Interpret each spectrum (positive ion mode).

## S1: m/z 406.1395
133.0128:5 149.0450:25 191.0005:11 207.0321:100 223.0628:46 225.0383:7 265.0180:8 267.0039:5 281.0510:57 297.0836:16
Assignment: Likely siloxane background ion. RT = 7.4 min

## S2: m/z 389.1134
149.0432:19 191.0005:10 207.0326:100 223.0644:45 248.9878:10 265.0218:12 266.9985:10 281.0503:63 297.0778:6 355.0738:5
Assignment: Likely siloxane background ion. RT = 7.4 min

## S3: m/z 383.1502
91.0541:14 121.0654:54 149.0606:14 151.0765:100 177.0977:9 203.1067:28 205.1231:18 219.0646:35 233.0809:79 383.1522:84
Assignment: Ion C22H23O6+, likely [M+H]+ of C22H22O6; structure open. RT = 7.4 min.
Fragment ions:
- 91.0541 C7H7+
- 121.0654 C8H9O+
- 149.0606 C9H9O2+
- 151.0765 C9H11O2+
- 203.1067 C13H15O2+ (C9H8O4 lost)
- 205.1231 C13H17O2+ (C9H6O4 lost)
- 219.0646 C12H11O4+ (C10H12O2 lost)
- 233.0809 C13H13O4+ (C9H10O2 lost)
- 383.1522 precursor

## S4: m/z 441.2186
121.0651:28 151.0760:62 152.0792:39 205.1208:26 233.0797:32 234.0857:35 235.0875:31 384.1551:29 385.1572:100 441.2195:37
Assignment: Ion formula probably C26H31O6+. The selected precursor is its M+2 isotope peak. RT = 7.4 min

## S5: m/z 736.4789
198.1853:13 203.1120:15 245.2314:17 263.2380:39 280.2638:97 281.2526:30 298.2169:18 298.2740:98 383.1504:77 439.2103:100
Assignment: Unknown. RT = 7.4 min

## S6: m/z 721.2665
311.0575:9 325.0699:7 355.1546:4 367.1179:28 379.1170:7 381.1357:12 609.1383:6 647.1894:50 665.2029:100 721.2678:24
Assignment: Ion formula probably C42H41O11+. RT = 7.5 min.
Fragment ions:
- 311.0575 C17H11O6+
- 325.0699 C18H13O6+
- 355.1546 C21H23O5+
- 367.1179 C21H19O6+
- 379.1170 C22H19O6+
- 381.1357 C22H21O6+
- 609.1383 C34H25O11+ (C8H16 lost)
- 647.1894 C38H31O10+ (C4H10O lost)
- 665.2029 C38H33O11+ (C4H8 lost)
- 721.2678 precursor

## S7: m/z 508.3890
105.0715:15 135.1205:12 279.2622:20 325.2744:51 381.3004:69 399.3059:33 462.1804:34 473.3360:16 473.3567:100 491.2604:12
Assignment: The ion is C26H54NO8+. A better scan would help confirm this. RT = 7.5 min

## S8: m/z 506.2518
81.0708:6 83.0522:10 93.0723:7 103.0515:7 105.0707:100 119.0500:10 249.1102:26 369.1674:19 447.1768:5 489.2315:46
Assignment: Ion C30H36NO6+, likely [M+NH4]+ of C30H32O6; structure open. RT = 7.5 min.
Structure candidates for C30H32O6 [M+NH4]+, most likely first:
- Cc1ccc(C2OCC(C3OC(c4ccc(C)cc4)OC4COC(c5ccc(C)cc5)OC43)O2)cc1, p=11%
- none of these, p=89%
Fragment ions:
- 81.0708 C6H9+
- 105.0707 C8H9+
- 119.0500 C8H7O+
- 249.1102 C14H17O4+
- 369.1674 C22H25O5+ (C8H11NO lost)
- 447.1768 C27H27O6+ (C3H9N lost)
- 489.2315 C30H33O6+ (NH3 lost)

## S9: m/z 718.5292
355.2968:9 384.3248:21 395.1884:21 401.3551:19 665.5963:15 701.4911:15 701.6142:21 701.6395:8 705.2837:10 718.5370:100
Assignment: No confident match or formula. RT = 7.5 min

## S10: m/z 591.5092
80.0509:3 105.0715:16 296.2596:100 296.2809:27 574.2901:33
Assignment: Ion formula probably C36H67N2O4+. RT = 7.5 min.
Fragment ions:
- 105.0715 C8H9+
- 296.2596 C18H34NO2+

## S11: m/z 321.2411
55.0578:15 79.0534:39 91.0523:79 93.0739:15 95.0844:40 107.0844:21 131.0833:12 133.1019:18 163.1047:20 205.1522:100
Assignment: Ion formula probably C20H33O3+. RT = 7.5 min

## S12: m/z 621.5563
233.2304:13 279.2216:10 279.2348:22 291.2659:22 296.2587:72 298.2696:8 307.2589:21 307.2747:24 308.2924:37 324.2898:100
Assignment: Formula candidates: C38H73N2O4+ (83% of fragment height). RT = 7.5 min

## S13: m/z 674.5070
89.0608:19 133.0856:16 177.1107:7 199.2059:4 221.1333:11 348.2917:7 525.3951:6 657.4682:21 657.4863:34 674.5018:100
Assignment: Ion formula probably C33H72NO12+. RT = 7.5 min

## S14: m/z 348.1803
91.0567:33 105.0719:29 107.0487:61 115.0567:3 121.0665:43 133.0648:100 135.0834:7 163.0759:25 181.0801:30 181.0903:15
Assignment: Ion C19H26NO5+, likely [M+NH4]+ of C19H22O5; structure open. RT = 7.5 min.
Structure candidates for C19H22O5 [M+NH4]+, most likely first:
- OCC(O)COc1ccc(Cc2ccc(OCC3CO3)cc2)cc1, p=10%
- none of these, p=90%
Fragment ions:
- 107.0487 C7H7O+
- 121.0665 C8H9O+
- 133.0648 C9H9O+
- 163.0759 C10H11O2+ (C9H15NO3 lost)

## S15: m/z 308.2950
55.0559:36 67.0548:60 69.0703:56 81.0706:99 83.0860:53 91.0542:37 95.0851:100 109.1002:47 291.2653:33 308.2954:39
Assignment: Ion C20H38NO+, likely [M+H]+ of C20H37NO; structure open. RT = 7.5 min.
Fragment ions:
- 55.0559 C4H7+
- 67.0548 C5H7+
- 69.0703 C5H9+
- 81.0706 C6H9+
- 83.0860 C6H11+
- 91.0542 C7H7+
- 95.0851 C7H11+
- 109.1002 C8H13+ (C12H25NO lost)
- 308.2954 precursor

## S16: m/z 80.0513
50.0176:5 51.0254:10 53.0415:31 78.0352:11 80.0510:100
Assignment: The ion is C5H6N+. RT = 7.5 min

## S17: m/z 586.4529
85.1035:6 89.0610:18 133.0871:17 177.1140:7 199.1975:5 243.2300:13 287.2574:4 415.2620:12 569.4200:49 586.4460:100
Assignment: Low-mass fragments fit 89.0610 C4H9O2+. Often a marker: 89.0610 (polyethylene glycol unit); isomers are possible. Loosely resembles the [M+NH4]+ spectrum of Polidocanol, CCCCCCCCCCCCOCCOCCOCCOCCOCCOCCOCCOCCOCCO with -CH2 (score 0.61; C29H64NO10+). RT = 7.6 min

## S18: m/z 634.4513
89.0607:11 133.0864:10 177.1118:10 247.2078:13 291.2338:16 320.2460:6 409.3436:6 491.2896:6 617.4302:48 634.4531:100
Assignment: Tentatively Nonoxynol-9, CCCCCCCCCc1ccc(OCCOCCOCCOCCOCCOCCOCCOCCOCCO)cc1 (C33H60O10, [M+NH4]+). Likely class: Phenol ethers. RT = 7.6 min.
Structure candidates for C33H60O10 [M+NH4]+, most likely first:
- Nonoxynol-9, CCCCCCCCCc1ccc(OCCOCCOCCOCCOCCOCCOCCOCCOCCO)cc1, p=54%
- CCCCCCC(C)(C)c1ccc(OCCOCCOCCOCCOCCOCCOCCOCCOCCO)cc1, p=7%
- CCC(C)CCC(CC)c1ccc(OCCOCCOCCOCCOCCOCCOCCOCCOCCO)cc1, p=6%
- CCC(C)CC(C)(CC)c1ccc(OCCOCCOCCOCCOCCOCCOCCOCCOCCO)cc1, p=4%
- none of these, p=29%
Fragment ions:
- 89.0607 C4H9O2+
- 133.0864 C6H13O3+
- 177.1118 C8H17O4+
- 247.2078 C17H27O+
- 291.2338 C19H31O2+
- 320.2460 C16H34NO5+
- 491.2896 C24H43O10+ (C9H21N lost)
- 617.4302 C33H61O10+ (NH3 lost)
- 634.4531 precursor

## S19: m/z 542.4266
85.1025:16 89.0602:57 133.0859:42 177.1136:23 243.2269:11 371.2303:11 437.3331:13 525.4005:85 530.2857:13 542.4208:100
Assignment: Mass differences fit NH3 to 525.4005. Low-mass fragments fit 89.0602 C4H9O2+, 85.1025 C6H13+. Often a marker: 89.0602 (polyethylene glycol unit); isomers are possible. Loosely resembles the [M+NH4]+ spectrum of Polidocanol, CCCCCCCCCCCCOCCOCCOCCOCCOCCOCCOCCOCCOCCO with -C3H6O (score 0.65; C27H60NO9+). RT = 7.6 min

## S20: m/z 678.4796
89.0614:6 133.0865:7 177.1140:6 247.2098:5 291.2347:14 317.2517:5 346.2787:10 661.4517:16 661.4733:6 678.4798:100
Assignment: Ion formula probably C35H68NO11+. RT = 7.6 min.
Fragment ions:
- 89.0614 C4H9O2+
- 133.0865 C6H13O3+
- 177.1140 C8H17O4+
- 291.2347 C19H31O2+
- 661.4517 C35H65O11+ (NH3 lost)
- 678.4798 precursor

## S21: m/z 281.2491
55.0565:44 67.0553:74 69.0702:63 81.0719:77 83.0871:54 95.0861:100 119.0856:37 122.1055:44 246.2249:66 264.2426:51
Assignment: Tentatively the lipid FA 18:2 (C18H32O2, [M+H]+). RT = 7.6 min

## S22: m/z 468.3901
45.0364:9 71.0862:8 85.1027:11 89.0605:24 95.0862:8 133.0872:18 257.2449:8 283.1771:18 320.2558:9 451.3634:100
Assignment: Tentatively Hexaethylene glycol monododecyl ether, CCCCCCCCCCCCOCCOCCOCCOCCOCCOCCO or a related isomer (C24H50O7, [M+NH4]+). Likely class: Organooxygen compounds. RT = 7.6 min.
Structure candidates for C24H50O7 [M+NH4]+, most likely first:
- Hexaethylene glycol monododecyl ether, CCCCCCCCCCCCOCCOCCOCCOCCOCCOCCO, p=31%
- none of these, p=69%
Fragment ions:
- 71.0862 C5H11+
- 85.1027 C6H13+
- 95.0862 C7H11+
- 283.1771 C12H27O7+ (C12H27N lost)
- 451.3634 C24H51O7+ (NH3 lost)

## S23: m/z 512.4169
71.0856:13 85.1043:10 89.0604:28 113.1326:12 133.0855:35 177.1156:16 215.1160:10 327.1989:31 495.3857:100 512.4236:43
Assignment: Tentatively Dodecylheptaglycol, CCCCCCCCCCCCOCCOCCOCCOCCOCCOCCOCCO or a related isomer (C26H54O8, [M+NH4]+). A better scan would help confirm this. RT = 7.6 min.
Structure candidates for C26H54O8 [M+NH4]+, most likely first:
- Dodecylheptaglycol, CCCCCCCCCCCCOCCOCCOCCOCCOCCOCCOCCO, p=56%
- none of these, p=44%
Fragment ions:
- 71.0856 C5H11+
- 89.0604 C4H9O2+
- 113.1326 C8H17+
- 133.0855 C6H13O3+
- 327.1989 C14H31O8+ (C12H27N lost)
- 495.3857 C26H55O8+ (NH3 lost)

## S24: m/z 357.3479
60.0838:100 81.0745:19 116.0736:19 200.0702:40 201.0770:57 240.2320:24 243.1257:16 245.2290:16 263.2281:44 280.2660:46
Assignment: Unassigned. RT = 7.6 min

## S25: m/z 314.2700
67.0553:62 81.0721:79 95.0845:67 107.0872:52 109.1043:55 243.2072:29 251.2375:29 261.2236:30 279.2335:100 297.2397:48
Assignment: Ion C18H36NO3+, likely [M+NH4]+ of C18H32O3; structure open. RT = 7.6 min.
Fragment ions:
- 67.0553 C5H7+
- 95.0845 C7H11+
- 107.0872 C8H11+
- 251.2375 C17H31O+ (CH5NO2 lost)
- 261.2236 C18H29O+ (2 H2O + NH3 lost)
- 279.2335 C18H31O2+ (H2O + NH3 lost)

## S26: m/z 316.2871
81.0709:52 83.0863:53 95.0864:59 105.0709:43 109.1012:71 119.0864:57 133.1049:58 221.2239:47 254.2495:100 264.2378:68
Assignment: Ion formula probably C18H38NO3+. A better scan would help confirm this. RT = 7.6 min

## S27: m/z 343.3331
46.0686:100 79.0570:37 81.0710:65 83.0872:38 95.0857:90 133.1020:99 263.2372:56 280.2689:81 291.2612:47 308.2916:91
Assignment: Low-mass fragments fit 133.1020 C10H13+, 83.0872 C6H11+, 81.0710 C6H9+. RT = 7.6 min

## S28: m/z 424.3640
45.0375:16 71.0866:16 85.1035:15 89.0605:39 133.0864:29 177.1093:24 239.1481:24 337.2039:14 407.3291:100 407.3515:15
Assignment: The ion is C22H50NO6+. A better scan would help confirm this. Much of the strong signal is not assigned to this ion. RT = 7.6 min

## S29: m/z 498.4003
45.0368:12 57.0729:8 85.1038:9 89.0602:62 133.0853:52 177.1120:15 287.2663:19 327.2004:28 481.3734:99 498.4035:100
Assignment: Tentatively CCCCCCCCCCCOCCOCCOCCOCCOCCOCCOCCO or a related isomer (C25H52O8, [M+NH4]+). RT = 7.6 min.
Structure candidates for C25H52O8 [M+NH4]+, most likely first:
- CCCCCCCCCCCOCCOCCOCCOCCOCCOCCOCCO, p=53%
- none of these, p=47%
Fragment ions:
- 89.0602 C4H9O2+
- 133.0853 C6H13O3+
- 177.1120 C8H17O4+
- 327.2004 C14H31O8+ (C11H25N lost)
- 481.3734 C25H53O8+ (NH3 lost)
- 498.4035 precursor

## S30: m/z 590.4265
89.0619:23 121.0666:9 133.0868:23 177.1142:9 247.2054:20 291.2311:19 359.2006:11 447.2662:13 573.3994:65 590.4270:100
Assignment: Ion C31H60NO9+, likely [M+NH4]+ of C31H56O9; structure open. RT = 7.6 min.
Structure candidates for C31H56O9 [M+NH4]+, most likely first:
- CCCCCCC(C)(C)c1ccc(OCCOCCOCCOCCOCCOCCOCCOCCO)cc1, p=19%
- CCCCCCCCCc1ccc(OCCOCCOCCOCCOCCOCCOCCOCCO)cc1, p=18%
- none of these, p=63%
Fragment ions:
- 121.0666 C8H9O+
- 247.2054 C17H27O+
- 291.2311 C19H31O2+
- 573.3994 C31H57O9+ (NH3 lost)
- 590.4270 precursor

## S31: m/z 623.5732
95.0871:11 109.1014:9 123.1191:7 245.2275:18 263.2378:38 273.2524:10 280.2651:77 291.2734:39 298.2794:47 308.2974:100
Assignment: Low-mass fragments fit 109.1014 C8H13+, 95.0871 C7H11+. RT = 7.6 min

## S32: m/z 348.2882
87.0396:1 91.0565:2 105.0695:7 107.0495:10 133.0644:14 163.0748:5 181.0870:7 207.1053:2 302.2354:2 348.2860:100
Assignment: Formula candidates: C22H38NO2+ (62% of fragment height). RT = 7.7 min

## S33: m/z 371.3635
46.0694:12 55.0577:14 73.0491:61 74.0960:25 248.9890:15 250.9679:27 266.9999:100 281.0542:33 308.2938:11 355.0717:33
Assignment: Low-mass fragments fit 74.0960 C4H12N+. RT = 7.7 min

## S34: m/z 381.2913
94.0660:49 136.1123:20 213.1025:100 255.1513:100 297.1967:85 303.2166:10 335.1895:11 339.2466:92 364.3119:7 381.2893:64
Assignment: Tentatively 1,3-bis[2,6-di(propan-2-yl)phenyl]urea, CC(C)c1cccc(C(C)C)c1NC(=O)Nc1c(C(C)C)cccc1C(C)C or a related isomer (C25H36N2O, [M+H]+). Likely class: Benzene and substituted derivatives. RT = 7.7 min.
Structure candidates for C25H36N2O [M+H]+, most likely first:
- 1,3-bis[2,6-di(propan-2-yl)phenyl]urea, CC(C)c1cccc(C(C)C)c1NC(=O)Nc1c(C(C)C)cccc1C(C)C, p=37%
- none of these, p=63%
Fragment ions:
- 94.0660 C6H8N+
- 136.1123 C9H14N+
- 213.1025 C13H13N2O+ (C12H24 lost)
- 255.1513 C16H19N2O+ (C9H18 lost)
- 297.1967 C19H25N2O+ (C6H12 lost)
- 339.2466 C22H31N2O+ (C3H6 lost)
- 381.2893 precursor

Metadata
Source given for the study: unidentified soil organisms
Instrument: TripleTOF 5600
Study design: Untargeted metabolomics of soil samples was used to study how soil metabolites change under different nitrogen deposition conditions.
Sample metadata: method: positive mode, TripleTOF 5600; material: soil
Project: Nitrogen deposition soil samples
Tags: untargeted soil metabolomics
Accession: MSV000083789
